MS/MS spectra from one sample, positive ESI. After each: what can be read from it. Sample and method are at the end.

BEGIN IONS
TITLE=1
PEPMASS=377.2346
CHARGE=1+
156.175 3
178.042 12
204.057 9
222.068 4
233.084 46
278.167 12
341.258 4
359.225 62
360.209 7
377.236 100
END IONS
Tentative formulas, best first: C22H34ClN2O+, score 0.29. Losses from the precursor: NH3 to 360.209, H2O to 359.225. Retention 19.8 min.

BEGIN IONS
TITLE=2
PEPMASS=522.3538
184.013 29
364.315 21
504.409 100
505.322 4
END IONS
Composition C26H53NO7P+; not identified further. This scan alone may not settle the call. Some main peaks are unassigned, so the spectrum may be mixed. Retention 20.0 min.

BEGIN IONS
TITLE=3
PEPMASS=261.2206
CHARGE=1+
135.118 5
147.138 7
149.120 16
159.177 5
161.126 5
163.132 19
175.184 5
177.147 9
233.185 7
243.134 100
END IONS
Composition C18H29O+; not identified further. This scan alone may not settle the call. Some main peaks are unassigned, so the spectrum may be mixed. Retention 19.9 min.

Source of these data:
Organism: Mus musculus
Mass spectrometer: LTQ Orbitrap Velos
Material: brain cortex
Strain: C57BL/6J
Treatment: mock (PBS)
Time: 2 days
Extract: MPLEx chloroform/methanol, lipid phase
Method: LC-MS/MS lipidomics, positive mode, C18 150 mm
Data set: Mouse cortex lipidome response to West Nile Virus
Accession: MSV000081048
